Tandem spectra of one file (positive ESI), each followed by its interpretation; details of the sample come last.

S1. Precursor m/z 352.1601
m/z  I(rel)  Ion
69.0338  51  C4H5O+
70.0654  91
71.0494  23  C4H7O+
72.0810  53
81.0337  56  C5H5O+
83.0493  28  C5H7O+
84.0444  34
84.0809  49
85.0286  33  C4H5O2+
86.0965  100
97.0284  34  C5H5O2+
99.0440  50  C5H7O2+
110.0714  40
111.0441  48  C6H7O2+
117.0550  24  C5H9O3+
123.0440  23  C7H7O2+
125.0237  30  C6H5O3+
127.0393  31  C6H7O3+
127.0505  52
129.1026  49
130.0867  23
136.0761  70
139.0392  34  C7H7O3+
139.0757  28  C8H11O2+
145.0495  30  C6H9O4+
153.0547  41  C8H9O3+ (loss of C6H17NO6)
157.0497  33  C7H9O4+ (loss of C7H17NO5)
157.0860  24  C8H13O3+ (loss of C6H13NO6)
175.0605  25  C7H11O5+ (loss of C7H15NO4)
182.0813  42  C9H12NO3+ (loss of C5H14O6)
189.1240  33
209.1402  50
237.1235  27
237.1343  44  C10H21O6+ (loss of C4H5NO3)
267.1338  37
352.1597  24  C14H26NO9+ (precursor)
Result: Tentative composition C14H26NO9+. Observed at 29 s.

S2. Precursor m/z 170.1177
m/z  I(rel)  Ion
55.0547  5  C4H7+ (loss of C5H9NO2)
60.0448  6  C2H6NO+ (loss of C7H10O)
72.0446  7  C3H6NO+ (loss of C6H10O)
79.0544  7  C6H7+ (loss of C3H9NO2)
81.0700  10  C6H9+ (loss of C3H7NO2)
83.0493  7  C5H7O+ (loss of C4H9NO)
83.0857  5  C6H11+ (loss of C3H5NO2)
89.0710  8
93.0700  12  C7H9+ (loss of C2H7NO2)
95.0492  5  C6H7O+ (loss of C3H9NO)
95.0855  5  C7H11+ (loss of C2H5NO2)
97.0649  6  C6H9O+ (loss of C3H7NO)
100.1121  17  C6H14N+ (loss of C3H2O2)
107.0857  7  C8H11+ (loss of CH5NO2)
109.0650  12  C7H9O+ (loss of C2H7NO)
109.1014  5  C8H13+ (loss of CH3NO2)
110.0602  19  C6H8NO+ (loss of C3H8O)
110.0682  4
110.0967  5  C7H12N+ (loss of C2H4O2)
111.0442  17  C6H7O2+ (loss of C3H9N)
111.0806  20  C7H11O+ (loss of C2H5NO)
123.0806  8  C8H11O+ (loss of CH5NO)
124.0759  24  C7H10NO+ (loss of C2H6O)
125.0601  8  C7H9O2+ (loss of C2H7N)
125.0961  5  C8H13O+ (loss of CH3NO)
126.0554  4  C6H8NO2+ (loss of C3H8)
130.9667  13
135.0807  6  C9H11O+ (loss of H2O + NH3)
139.0392  7
141.0914  7  C8H13O2+ (loss of CH3N)
148.9771  18
152.0708  13
152.1070  8  C9H14NO+ (loss of H2O)
153.0547  9
153.0912  16  C9H13O2+ (loss of NH3)
170.1177  100  C9H16NO2+ (precursor)
Result: Ion C9H16NO2+, likely [M+H]+ of C9H15NO2; structure open. Observed at 49 s.

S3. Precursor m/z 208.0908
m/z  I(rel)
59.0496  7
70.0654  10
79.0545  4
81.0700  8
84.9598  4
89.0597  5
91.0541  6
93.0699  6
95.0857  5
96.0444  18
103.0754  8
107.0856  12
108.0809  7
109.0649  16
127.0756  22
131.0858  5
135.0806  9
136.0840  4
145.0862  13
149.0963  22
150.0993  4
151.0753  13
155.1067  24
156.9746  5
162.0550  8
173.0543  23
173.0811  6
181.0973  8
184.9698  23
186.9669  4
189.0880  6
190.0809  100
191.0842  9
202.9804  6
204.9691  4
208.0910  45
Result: Mass differences fit H2O to 190.0809, H2O + NH3 to 173.0543. Fragments with one fitting formula: 149.0963 C10H13O+, 135.0806 C9H11O+, 131.0858 C10H11+, 108.0809 C7H10N+, 107.0856 C8H11+, 93.0699 C7H9+, 91.0541 C7H7+, 81.0700 C6H9+, 70.0654 C4H8N+. No formula scored well. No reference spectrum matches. Observed at 87 s.

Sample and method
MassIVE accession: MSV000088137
